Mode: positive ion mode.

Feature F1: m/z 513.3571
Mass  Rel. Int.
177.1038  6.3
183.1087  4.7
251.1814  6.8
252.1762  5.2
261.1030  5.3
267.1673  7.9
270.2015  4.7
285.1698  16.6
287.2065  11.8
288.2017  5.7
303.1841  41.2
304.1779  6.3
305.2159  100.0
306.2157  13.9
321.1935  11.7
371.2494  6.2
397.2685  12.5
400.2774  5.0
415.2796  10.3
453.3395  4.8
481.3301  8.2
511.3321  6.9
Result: Ion formula probably C32H49O5+. A better scan would help confirm this. Much of the strong signal is not assigned to this ion. Retention time: 490 s.

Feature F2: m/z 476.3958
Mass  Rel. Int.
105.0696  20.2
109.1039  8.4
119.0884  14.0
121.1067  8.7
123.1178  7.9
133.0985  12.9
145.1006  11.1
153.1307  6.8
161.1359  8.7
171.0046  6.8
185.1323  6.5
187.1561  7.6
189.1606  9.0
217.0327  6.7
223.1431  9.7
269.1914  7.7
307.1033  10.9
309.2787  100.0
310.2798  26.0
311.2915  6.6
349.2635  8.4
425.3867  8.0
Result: Ion formula probably C26H54NO6+. A better scan would help confirm this. Much of the strong signal is not assigned to this ion. Retention time: 541 s.

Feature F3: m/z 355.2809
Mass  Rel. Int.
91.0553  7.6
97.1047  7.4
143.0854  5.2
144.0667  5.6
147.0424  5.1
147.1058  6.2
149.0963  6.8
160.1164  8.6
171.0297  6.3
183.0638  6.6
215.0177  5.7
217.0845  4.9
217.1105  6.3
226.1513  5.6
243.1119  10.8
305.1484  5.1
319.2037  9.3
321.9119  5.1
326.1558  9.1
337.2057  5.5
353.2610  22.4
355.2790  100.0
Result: Fragments with one fitting formula: 149.0963 C10H13O+, 143.0854 C11H11+. No formula scored well. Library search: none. Retention time: 455 s.

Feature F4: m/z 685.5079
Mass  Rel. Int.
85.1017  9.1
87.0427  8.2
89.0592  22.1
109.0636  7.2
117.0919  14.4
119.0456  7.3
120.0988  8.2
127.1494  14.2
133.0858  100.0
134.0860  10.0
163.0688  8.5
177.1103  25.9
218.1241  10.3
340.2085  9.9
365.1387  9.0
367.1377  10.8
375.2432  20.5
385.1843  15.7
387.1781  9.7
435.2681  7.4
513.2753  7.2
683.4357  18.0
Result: Ion formula probably C35H73O12+. A better scan would help confirm this. Retention time: 450 s.

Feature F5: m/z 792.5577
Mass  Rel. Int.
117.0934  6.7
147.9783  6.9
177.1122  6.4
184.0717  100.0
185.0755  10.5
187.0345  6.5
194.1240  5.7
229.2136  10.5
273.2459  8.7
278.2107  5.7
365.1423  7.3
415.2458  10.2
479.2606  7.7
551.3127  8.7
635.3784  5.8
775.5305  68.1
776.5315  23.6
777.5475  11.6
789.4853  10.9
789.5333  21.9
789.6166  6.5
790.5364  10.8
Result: Neutral losses: NH3 to 775.5305. No formula scored well. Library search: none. Retention time: 530 s.

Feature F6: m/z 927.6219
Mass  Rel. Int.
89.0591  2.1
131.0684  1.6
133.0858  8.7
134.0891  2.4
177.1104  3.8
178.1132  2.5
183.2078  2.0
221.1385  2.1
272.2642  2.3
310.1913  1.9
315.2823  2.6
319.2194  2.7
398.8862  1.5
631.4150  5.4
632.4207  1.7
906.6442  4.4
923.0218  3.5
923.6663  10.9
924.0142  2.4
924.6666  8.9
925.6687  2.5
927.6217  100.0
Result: Fragments with one fitting formula: 133.0858 C6H13O3+, 89.0591 C4H9O2+. No formula scored well. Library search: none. Retention time: 448 s.

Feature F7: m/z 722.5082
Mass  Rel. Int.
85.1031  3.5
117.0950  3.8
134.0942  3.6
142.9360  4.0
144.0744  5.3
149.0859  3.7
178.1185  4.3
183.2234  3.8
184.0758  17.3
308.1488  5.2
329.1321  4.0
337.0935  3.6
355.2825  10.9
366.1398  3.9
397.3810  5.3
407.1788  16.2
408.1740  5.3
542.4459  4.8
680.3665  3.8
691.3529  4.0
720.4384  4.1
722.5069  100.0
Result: Ion formula probably C41H73NO7P+. Retention time: 480 s.

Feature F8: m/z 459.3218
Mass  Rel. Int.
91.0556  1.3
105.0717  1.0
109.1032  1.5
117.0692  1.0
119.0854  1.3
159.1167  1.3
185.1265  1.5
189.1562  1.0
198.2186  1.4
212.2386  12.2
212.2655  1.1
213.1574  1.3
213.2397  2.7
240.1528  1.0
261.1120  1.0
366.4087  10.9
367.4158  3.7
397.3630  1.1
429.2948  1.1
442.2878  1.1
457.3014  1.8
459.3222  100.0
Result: Ion formula probably C27H43N2O4+. A better scan would help confirm this. Retention time: 564 s.

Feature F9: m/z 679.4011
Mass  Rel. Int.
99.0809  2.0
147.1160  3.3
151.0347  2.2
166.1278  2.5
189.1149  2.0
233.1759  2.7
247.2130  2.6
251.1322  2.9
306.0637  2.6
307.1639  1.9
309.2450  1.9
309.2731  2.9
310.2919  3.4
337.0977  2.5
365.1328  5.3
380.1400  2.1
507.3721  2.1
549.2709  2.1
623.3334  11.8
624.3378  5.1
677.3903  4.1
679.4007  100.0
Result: Fragments with one fitting formula: 147.1160 C11H15+, 99.0809 C6H11O+. No formula scored well. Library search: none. Retention time: 555 s.

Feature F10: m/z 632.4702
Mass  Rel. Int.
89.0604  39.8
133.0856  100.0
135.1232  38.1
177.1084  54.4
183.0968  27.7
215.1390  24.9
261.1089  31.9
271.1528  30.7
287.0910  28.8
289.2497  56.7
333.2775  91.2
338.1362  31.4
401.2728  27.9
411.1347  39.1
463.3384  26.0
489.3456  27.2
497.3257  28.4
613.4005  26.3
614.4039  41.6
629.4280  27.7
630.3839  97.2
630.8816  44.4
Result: Ion formula probably C34H66NO9+. Retention time: 497 s.

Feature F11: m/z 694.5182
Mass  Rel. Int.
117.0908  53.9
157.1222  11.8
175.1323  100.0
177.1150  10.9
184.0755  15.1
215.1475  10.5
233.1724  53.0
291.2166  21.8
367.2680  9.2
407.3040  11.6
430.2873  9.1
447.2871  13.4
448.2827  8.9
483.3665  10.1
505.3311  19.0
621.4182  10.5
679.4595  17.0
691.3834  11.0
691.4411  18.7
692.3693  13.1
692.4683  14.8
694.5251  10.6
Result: Fragments with one fitting formula: 157.1222 C9H17O2+, 117.0908 C6H13O2+. No formula scored well. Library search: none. Retention time: 542 s.

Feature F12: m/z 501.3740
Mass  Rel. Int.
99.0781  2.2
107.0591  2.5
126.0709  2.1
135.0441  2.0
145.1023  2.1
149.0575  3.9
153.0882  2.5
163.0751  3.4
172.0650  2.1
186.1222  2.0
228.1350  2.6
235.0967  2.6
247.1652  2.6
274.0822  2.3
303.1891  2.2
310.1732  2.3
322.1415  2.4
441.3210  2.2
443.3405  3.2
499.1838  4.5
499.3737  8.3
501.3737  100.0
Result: Ion formula probably C26H54NaO7+. Another ion of the same compound would help confirm this. Retention time: 477 s.

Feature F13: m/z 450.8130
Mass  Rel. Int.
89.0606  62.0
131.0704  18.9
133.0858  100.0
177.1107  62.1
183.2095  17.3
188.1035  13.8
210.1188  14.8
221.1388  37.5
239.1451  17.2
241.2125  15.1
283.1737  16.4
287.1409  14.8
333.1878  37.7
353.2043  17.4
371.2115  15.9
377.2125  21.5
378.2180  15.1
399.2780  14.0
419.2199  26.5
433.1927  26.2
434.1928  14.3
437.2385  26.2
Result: Fragments with one fitting formula: 133.0858 C6H13O3+, 131.0704 C6H11O3+. No formula scored well. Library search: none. Retention time: 448 s.

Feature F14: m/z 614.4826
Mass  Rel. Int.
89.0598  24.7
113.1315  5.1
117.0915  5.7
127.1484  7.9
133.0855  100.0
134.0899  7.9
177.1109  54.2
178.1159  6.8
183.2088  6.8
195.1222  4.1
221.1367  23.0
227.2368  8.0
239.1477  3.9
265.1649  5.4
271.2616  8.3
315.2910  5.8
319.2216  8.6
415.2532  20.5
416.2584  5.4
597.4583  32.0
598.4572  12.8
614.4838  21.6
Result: Tentatively CCCCCCCCCCCCCOCCOCCOCCOCCOCCOCCOCCOCCOCCO or a related isomer (C31H64O10, [M+NH4]+). Estimated probability 0.51. Retention time: 452 s.
Possible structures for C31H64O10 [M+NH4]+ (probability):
- CCCCCCCCCCCCCOCCOCCOCCOCCOCCOCCOCCOCCOCCO 37%
- CC(C)CCCCCCCCCCOCCOCCOCCOCCOCCOCCOCCOCCOCCO 6%
- CCCCCCCCCCC(C)COCCOCCOCCOCCOCCOCCOCCOCCOCCO 4%
- none of these 53%
Peaks:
- 614.4838 precursor
- 597.4583 C31H65O10+ (loss of NH3)
- 415.2532 C18H39O10+ (loss of C13H29N)
- 271.2616 C17H35O2+
- 265.1649 C12H25O6+
- 227.2368 C15H31O+
- 221.1367 C10H21O5+
- 195.1222 C8H19O5+
- 177.1109 C8H17O4+
- 133.0855 C6H13O3+
- 127.1484 C9H19+
- 117.0915 C6H13O2+
- 113.1315 C8H17+
- 89.0598 C4H9O2+

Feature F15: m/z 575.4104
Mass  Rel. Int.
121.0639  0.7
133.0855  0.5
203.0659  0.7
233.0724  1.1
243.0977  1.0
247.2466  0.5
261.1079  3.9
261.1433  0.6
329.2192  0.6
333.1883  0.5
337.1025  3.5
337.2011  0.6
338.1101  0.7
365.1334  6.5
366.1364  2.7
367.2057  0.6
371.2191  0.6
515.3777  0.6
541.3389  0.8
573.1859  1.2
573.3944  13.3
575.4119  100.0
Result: Ion formula probably C29H60NaO9+. Another ion of the same compound would help confirm this. Retention time: 444 s.

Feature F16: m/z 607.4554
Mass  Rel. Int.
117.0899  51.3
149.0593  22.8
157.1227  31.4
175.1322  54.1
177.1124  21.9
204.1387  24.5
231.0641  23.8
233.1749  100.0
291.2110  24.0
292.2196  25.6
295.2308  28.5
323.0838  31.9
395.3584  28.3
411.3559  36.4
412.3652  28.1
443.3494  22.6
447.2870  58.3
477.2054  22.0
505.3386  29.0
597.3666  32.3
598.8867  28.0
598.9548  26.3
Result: Ion formula probably C36H63O7+. A better scan would help confirm this. Much of the strong signal is not assigned to this ion. Retention time: 498 s.

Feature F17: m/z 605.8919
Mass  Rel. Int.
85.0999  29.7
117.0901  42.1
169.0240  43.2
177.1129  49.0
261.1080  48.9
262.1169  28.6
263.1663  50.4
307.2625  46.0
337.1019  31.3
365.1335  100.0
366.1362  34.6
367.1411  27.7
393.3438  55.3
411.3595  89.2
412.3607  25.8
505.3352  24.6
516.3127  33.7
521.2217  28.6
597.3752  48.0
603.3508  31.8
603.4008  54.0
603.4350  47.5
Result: Fragments with one fitting formula: 169.0240 C6H5N2O4+. No formula scored well. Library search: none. Retention time: 502 s.

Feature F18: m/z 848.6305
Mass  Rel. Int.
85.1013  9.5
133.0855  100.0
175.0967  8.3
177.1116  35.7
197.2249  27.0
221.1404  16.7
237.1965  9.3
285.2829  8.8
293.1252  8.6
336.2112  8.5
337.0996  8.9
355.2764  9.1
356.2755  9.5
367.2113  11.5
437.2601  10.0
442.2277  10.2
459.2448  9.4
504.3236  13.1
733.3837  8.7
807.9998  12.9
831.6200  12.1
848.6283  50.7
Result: Fragments with one fitting formula: 133.0855 C6H13O3+, 85.1013 C6H13+. No formula scored well. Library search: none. Retention time: 473 s.

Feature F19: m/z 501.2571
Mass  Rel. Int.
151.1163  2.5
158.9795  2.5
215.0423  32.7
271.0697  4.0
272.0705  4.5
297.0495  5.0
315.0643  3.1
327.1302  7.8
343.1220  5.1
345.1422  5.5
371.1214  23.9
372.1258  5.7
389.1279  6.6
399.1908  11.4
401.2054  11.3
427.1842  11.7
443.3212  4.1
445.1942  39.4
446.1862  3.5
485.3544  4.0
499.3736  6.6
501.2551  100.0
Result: Neutral losses: C4H8 to 445.1942. Ranked ion formulas (unconfirmed): C27H37N2O7+ 0.16. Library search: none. Retention time: 463 s.

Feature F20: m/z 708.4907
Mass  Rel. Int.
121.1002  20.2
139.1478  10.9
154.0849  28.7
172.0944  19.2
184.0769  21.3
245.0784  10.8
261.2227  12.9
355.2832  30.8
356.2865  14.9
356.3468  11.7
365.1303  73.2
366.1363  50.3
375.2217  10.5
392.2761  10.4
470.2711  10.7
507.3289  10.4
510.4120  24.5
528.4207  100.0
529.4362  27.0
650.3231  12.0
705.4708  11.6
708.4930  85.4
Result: Fragments with one fitting formula: 139.1478 C10H19+, 121.1002 C9H13+. No formula scored well. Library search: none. Retention time: 479 s.

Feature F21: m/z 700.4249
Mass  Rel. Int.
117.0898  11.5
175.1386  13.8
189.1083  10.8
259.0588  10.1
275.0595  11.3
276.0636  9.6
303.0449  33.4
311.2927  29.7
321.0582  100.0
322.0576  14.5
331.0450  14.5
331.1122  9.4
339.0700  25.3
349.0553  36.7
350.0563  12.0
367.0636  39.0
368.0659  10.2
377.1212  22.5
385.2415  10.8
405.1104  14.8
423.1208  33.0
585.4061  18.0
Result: Ion formula probably C36H62NO12+. A better scan would help confirm this. Estimated probability 0.73. Retention time: 569 s.
Peaks:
- 385.2415 C17H37O9+
- 377.1212 C19H21O8+
- 367.0636 C16H15O10+
- 349.0553 C16H13O9+
- 339.0700 C15H15O9+
- 331.1122 C25H15O+
- 331.0450 C16H11O8+
- 321.0582 C15H13O8+
- 311.2927 C20H39O2+
- 276.0636 C17H10NO3+
- 275.0595 C7H15O11+
- 259.0588 C14H11O5+
- 117.0898 C6H13O2+

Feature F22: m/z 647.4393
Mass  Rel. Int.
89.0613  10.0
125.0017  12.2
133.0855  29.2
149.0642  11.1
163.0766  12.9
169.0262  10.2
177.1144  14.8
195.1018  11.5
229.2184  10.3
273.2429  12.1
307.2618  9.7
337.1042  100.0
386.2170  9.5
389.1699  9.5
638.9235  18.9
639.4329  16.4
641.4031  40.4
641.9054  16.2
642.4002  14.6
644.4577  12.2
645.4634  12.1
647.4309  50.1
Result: Fragments with one fitting formula: 133.0855 C6H13O3+. No formula scored well. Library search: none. Retention time: 502 s.

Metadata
Mass spectrometer: maXis
Study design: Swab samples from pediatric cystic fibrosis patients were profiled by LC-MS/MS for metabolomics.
Run type: blank
Method: maXis LC-MS/MS
Project: Pediatric CF samples
